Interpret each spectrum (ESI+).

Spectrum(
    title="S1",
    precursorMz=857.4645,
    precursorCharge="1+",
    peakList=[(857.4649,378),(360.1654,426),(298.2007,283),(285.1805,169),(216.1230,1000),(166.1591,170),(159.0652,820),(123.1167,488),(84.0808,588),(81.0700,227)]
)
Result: Small ions: 166.1591 C11H20N+, 123.1167 C9H15+, 84.0808 C5H10N+, 81.0700 C6H9+. Often a marker: 84.0808 (lysine or pipecolate immonium); isomers are possible. Formula: undetermined. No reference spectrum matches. RT = 2.8 min

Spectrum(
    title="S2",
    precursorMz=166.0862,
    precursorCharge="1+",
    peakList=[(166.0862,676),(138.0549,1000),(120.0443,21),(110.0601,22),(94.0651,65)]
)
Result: Neutral losses: C2H4 to 138.0549. Assigned ions: 138.0549 C7H8NO2+, 94.0651 C6H8N+. Tentatively benzocaine, CCOC(=O)c1ccc(N)cc1 (C9H11NO2, [M+H]+). Confidence 0.67. RT = 2.9 min.
Structure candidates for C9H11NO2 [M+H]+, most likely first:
  benzocaine, CCOC(=O)c1ccc(N)cc1: 67%
  Ethyl 3-aminobenzoate, CCOC(=O)c1cccc(N)c1: 10%
  other: 23%

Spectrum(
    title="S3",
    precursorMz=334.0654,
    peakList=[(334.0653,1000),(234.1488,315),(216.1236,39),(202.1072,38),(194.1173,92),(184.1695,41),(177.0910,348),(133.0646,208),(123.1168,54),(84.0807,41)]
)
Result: Small ions: 123.1168 C9H15+, 84.0807 C5H10N+. Formula: undetermined. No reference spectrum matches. RT = 2.9 min

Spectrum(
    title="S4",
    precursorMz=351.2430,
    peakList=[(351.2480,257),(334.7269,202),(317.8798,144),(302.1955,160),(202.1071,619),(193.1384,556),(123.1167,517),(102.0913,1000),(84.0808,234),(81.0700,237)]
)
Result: Small ions: 123.1167 C9H15+, 102.0913 C5H12NO+, 84.0808 C5H10N+, 81.0700 C6H9+. Often a marker: 84.0808 (lysine or pipecolate immonium); isomers are possible. Formula: undetermined. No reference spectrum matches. RT = 2.9 min

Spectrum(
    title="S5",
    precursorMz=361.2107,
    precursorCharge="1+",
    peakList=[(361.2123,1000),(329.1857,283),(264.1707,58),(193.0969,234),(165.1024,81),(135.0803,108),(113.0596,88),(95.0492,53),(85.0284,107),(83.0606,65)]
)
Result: Neutral losses: CH4O to 329.1857. Fragments: 329.1857 C19H25N2O3+, 193.0969 C10H13N2O2+, 135.0803 C9H11O+, 85.0284 C4H5O2+. Best ion formula, uncertain: C20H29N2O4+. Confidence 0.63. RT = 2.9 min

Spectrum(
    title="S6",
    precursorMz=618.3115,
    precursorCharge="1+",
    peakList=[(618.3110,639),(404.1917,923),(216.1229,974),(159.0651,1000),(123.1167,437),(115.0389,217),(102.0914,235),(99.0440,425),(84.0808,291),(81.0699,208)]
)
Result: Formula candidates: C29H48NO13+ (96% of fragment height). Assuming C29H48NO13+: main product ions: 216.1229 C10H18NO4+, 159.0651 C7H11O4+. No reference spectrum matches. RT = 3.0 min

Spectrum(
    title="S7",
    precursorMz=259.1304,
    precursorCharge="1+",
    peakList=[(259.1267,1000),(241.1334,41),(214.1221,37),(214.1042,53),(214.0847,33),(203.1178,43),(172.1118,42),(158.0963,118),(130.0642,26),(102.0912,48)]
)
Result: Small ions: 102.0912 C5H12NO+. Formula: undetermined. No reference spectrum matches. RT = 3.0 min

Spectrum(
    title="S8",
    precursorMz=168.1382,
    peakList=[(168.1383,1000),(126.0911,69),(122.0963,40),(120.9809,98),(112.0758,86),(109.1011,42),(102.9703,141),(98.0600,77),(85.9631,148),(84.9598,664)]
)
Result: Neutral losses: C3H6 to 126.0911, C4H8 to 112.0758. Composition C10H18NO+; not identified further. A better scan would help confirm this. RT = 3.3 min

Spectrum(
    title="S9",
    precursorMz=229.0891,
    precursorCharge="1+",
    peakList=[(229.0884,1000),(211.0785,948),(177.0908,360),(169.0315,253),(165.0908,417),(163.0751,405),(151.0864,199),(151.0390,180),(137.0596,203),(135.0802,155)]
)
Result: Neutral losses: H2O to 211.0785. Fragments: 211.0785 C11H15O2S+, 177.0908 C11H13O2+, 169.0315 C8H9O2S+, 165.0908 C10H13O2+, 163.0751 C10H11O2+, 137.0596 C8H9O2+. Best ion formula, uncertain: C11H17O3S+. Confidence 0.80. RT = 3.3 min

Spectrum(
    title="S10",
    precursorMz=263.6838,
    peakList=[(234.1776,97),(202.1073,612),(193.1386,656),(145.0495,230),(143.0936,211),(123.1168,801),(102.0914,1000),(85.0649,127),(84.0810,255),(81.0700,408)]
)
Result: Formula: undetermined. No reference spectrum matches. RT = 3.3 min

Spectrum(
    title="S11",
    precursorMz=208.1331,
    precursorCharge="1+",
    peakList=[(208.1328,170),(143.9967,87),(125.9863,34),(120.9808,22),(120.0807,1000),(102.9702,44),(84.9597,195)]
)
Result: Best ion formula, uncertain: C12H18NO2+. Confidence 0.81. RT = 3.3 min

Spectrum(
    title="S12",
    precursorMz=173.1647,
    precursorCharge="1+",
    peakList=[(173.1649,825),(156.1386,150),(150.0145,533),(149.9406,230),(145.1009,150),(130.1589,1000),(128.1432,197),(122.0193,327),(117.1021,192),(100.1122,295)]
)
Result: Neutral losses: NH3 to 156.1386, HNCO to 130.1589, CH3NO to 128.1432, C4H8 to 117.1021. Main product ions: 130.1589 C8H20N+, 100.1122 C6H14N+. Tentatively 1,1-dibutylurea, CCCCN(CCCC)C(N)=O (C9H20N2O, [M+H]+). Class: Organic carbonic acids and derivatives. Confidence 0.52. RT = 3.4 min.
Structure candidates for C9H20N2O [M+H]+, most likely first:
  1,1-dibutylurea, CCCCN(CCCC)C(N)=O: 52%
  other: 48%

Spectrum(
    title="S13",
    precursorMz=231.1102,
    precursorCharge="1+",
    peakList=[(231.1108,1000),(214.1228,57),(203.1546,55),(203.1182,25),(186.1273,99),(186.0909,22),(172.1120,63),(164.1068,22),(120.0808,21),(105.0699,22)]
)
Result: Composition C11H16N2NaO2+; not identified further. This ion alone may not settle the call. RT = 3.4 min

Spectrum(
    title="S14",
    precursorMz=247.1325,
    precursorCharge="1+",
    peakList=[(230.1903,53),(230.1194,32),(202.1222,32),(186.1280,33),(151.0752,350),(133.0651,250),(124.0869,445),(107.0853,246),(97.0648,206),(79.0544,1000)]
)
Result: Small ions: 124.0869 C6H10N3+, 107.0853 C8H11+, 97.0648 C6H9O+, 79.0544 C6H7+. Formula: undetermined. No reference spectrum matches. RT = 3.5 min

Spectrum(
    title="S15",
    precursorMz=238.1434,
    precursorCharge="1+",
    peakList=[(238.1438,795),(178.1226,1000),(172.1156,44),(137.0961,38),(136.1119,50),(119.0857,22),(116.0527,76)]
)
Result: Neutral losses: C2H4O2 to 178.1226. Fragment formulas: 178.1226 C11H16NO+, 136.1119 C9H14N+. Ion C13H20NO3+, likely [M+H]+ of C13H19NO3; structure open. Confidence 0.85. RT = 3.7 min

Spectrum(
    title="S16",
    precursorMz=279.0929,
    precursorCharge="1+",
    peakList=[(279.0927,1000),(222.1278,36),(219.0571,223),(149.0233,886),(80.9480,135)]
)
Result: Composition C18H16OP+; not identified further. A better scan would help confirm this. Some main peaks are unassigned, so the spectrum may be mixed. RT = 3.8 min

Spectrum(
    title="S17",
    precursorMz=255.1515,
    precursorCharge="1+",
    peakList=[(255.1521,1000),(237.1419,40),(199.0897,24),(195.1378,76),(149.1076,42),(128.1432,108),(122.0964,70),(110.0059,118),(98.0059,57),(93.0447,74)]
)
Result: Neutral losses: H2O to 237.1419, C4H8 to 199.0897. Small ions: 149.1076 C9H13N2+, 128.1432 C8H18N+, 122.0964 C8H12N+, 93.0447 C5H5N2+. Formula: undetermined. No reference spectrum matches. RT = 3.9 min

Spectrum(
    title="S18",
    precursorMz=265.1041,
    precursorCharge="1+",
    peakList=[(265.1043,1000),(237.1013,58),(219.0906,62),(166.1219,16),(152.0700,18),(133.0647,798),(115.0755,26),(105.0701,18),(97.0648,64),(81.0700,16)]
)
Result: Best ion formula, uncertain: C12H18NaO5+. This ion alone may not settle the call. Confidence 0.83. RT = 3.9 min

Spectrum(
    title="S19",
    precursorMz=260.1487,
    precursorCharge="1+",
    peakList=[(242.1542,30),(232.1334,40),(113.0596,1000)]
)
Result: Best ion formula, uncertain: C12H22NO5+. Confidence 0.84. RT = 3.9 min

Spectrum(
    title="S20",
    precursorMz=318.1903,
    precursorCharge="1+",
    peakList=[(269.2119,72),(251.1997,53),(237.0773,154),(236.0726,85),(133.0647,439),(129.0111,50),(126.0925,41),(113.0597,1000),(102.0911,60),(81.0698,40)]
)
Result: Small ions: 113.0597 C6H9O2+, 102.0911 C5H12NO+. Formula candidates: C15H28NO6+ (51% of fragment height). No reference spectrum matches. RT = 4.0 min

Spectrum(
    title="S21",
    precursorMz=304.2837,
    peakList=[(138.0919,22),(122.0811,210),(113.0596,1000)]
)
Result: Peaks explained: 122.0811 C4H12NO3+, 113.0596 C6H9O2+. Tentatively N,N-bis(2-hydroxyethyl)tridecan-1-amine oxide, CCCCCCCCCCCCC[N+]([O-])(CCO)CCO or a related isomer (C17H37NO3, [M+H]+). Confidence 0.58. RT = 4.3 min.
Structure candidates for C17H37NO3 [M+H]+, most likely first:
  N,N-bis(2-hydroxyethyl)tridecan-1-amine oxide, CCCCCCCCCCCCC[N+]([O-])(CCO)CCO: 58%
  other: 42%

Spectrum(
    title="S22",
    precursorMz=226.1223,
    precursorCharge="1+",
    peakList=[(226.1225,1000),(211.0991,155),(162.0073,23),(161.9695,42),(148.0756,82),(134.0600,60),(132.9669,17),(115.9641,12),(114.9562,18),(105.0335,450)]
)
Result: Neutral losses: C6H6 to 148.0756. Fragment formulas: 148.0756 C9H10NO+, 134.0600 C8H8NO+, 105.0335 C7H5O+. [M+H]+ of C15H15NO, probably [4-(dimethylamino)phenyl]-phenylmethanone, CN(C)c1ccc(C(=O)c2ccccc2)cc1. Confidence 0.72. RT = 4.4 min.
Structure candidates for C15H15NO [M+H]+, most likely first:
  [4-(dimethylamino)phenyl]-phenylmethanone, CN(C)c1ccc(C(=O)c2ccccc2)cc1: 72%
  other: 28%

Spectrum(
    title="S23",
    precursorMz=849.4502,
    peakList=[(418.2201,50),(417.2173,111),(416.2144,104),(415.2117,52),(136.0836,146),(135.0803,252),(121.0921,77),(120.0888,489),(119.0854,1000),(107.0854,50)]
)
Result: Small ions: 135.0803 C9H11O+, 119.0854 C9H11+. Formula: undetermined. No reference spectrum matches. RT = 4.5 min

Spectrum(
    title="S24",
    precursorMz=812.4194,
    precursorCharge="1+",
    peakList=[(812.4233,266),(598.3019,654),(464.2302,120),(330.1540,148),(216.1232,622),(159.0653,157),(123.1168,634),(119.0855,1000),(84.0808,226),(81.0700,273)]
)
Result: Small ions: 123.1168 C9H15+, 119.0855 C9H11+, 84.0808 C5H10N+, 81.0700 C6H9+. Often a marker: 84.0808 (lysine or pipecolate immonium); isomers are possible. Formula: undetermined. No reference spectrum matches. RT = 4.6 min

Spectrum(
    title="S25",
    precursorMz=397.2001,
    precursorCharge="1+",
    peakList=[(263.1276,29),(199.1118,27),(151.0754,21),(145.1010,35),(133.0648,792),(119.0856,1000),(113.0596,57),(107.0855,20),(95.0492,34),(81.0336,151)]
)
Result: Composition C24H29O5+; not identified further. A better scan would help confirm this. Confidence 0.92. RT = 4.8 min.
Structure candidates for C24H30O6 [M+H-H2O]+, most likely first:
  Dimethyldibenzylidene sorbitol, Cc1ccc(C2OC3COC(c4ccc(C)c(C)c4)OC3C(C(O)CO)O2)cc1C: 17%
  Cc1ccc(C)c(C2OC3COC(c4cc(C)ccc4C)OC3C(C(O)CO)O2)c1: 6%
  other: 77%

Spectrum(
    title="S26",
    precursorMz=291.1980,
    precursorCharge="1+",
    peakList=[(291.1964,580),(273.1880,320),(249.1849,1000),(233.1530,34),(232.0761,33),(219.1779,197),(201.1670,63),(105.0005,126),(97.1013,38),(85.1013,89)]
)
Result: Neutral losses: H2O to 273.1880. Small ions: 85.1013 C6H13+. Formula: undetermined. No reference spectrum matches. RT = 4.9 min

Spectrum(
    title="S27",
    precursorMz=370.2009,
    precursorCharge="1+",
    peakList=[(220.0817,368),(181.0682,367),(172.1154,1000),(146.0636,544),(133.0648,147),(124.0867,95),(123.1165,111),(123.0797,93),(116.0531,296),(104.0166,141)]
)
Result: Best ion formula, uncertain: C22H28NO4+. A better scan would help confirm this. RT = 5.1 min

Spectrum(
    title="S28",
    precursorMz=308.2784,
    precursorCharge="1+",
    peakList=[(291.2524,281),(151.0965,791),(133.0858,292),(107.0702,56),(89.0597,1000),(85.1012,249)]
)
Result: Neutral losses: NH3 to 291.2524. Fragments: 291.2524 C16H35O4+, 151.0965 C6H15O4+, 107.0702 C4H11O3+, 85.1012 C6H13+. Tentatively 2-[2-(2-decoxyethoxy)ethoxy]ethanol, CCCCCCCCCCOCCOCCOCCO or a related isomer (C16H34O4, [M+NH4]+). Confidence 0.56. RT = 5.1 min.
Structure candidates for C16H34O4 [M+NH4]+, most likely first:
  2-[2-(2-decoxyethoxy)ethoxy]ethanol, CCCCCCCCCCOCCOCCOCCO: 56%
  2-[2-[2-(8-methylnonoxy)ethoxy]ethoxy]ethanol, CC(C)CCCCCCCOCCOCCOCCO: 11%
  other: 33%

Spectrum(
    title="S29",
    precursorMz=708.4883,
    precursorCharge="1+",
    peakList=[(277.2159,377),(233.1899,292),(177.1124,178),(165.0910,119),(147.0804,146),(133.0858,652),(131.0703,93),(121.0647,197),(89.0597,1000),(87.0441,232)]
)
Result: Tentatively Octoxynol-11, CC(C)(C)CC(C)(C)c1ccc(OCCOCCOCCOCCOCCOCCOCCOCCOCCOCCOCCO)cc1 (C36H66O12, [M+NH4]+). Confidence 0.58. RT = 5.2 min.
Structure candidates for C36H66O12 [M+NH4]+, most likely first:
  Octoxynol-11, CC(C)(C)CC(C)(C)c1ccc(OCCOCCOCCOCCOCCOCCOCCOCCOCCOCCOCCO)cc1: 58%
  CCCCCCCCc1ccc(OCCOCCOCCOCCOCCOCCOCCOCCOCCOCCOCCO)cc1: 8%
  other: 34%

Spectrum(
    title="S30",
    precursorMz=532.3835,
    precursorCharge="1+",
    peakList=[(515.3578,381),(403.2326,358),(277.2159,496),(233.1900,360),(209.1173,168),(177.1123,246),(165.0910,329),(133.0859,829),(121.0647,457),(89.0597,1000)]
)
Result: Neutral losses: NH3 to 515.3578. Main product ions: 515.3578 C28H51O8+, 277.2159 C18H29O2+, 233.1900 C16H25O+, 121.0647 C8H9O+. [M+NH4]+ of C28H50O8, probably CC(C)(C)CC(C)(C)c1ccc(OCCOCCOCCOCCOCCOCCOCCO)cc1. Confidence 0.74. RT = 5.2 min.
Structure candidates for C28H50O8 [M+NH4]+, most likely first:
  CC(C)(C)CC(C)(C)c1ccc(OCCOCCOCCOCCOCCOCCOCCO)cc1: 74%
  other: 26%

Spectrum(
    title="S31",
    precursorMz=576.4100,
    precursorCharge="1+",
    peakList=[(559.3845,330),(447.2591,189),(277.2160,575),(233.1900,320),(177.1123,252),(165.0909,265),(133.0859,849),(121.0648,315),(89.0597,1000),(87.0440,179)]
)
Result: Neutral losses: NH3 to 559.3845. Peaks explained: 559.3845 C30H55O9+, 277.2160 C18H29O2+, 233.1900 C16H25O+, 133.0859 C6H13O3+, 121.0648 C8H9O+, 89.0597 C4H9O2+. Tentatively Anapoe-X-114, CC(C)(C)CC(C)(C)c1ccc(OCCOCCOCCOCCOCCOCCOCCOCCO)cc1 (C30H54O9, [M+NH4]+). Confidence 0.53. RT = 5.3 min.
Structure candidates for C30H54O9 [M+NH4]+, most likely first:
  Anapoe-X-114, CC(C)(C)CC(C)(C)c1ccc(OCCOCCOCCOCCOCCOCCOCCOCCO)cc1: 53%
  CCCCCCCCc1ccc(OCCOCCOCCOCCOCCOCCOCCOCCO)cc1: 11%
  other: 36%

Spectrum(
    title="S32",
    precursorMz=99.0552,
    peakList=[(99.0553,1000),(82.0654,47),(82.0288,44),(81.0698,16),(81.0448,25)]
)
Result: Neutral losses: NH3 to 82.0288, H2O to 81.0448. Assigned ions: 82.0288 C4H4NO+, 81.0448 C4H5N2+. Ion C4H7N2O+, likely [M+H]+ of C4H6N2O; structure open. Confidence 0.85. RT = 5.4 min

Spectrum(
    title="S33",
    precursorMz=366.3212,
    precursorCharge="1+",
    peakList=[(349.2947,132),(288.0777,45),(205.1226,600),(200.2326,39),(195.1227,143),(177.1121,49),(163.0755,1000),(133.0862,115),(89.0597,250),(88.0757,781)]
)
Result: Neutral losses: NH3 to 349.2947. Fragments: 349.2947 C19H41O5+, 195.1227 C8H19O5+. Composition C19H44NO5+; not identified further. RT = 5.5 min

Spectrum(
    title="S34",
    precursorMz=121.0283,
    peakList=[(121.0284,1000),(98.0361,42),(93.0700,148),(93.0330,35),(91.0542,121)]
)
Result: Neutral losses: CO to 93.0330. Ion C7H5O2+, likely [M+H]+ of C7H4O2; structure open. RT = 5.5 min

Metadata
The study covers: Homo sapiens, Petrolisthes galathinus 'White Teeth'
Mass spectrometer: Q Exactive
Extract: methanol-water (1:1)
Method: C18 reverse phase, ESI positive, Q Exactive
Study: phase2 1000 teeth
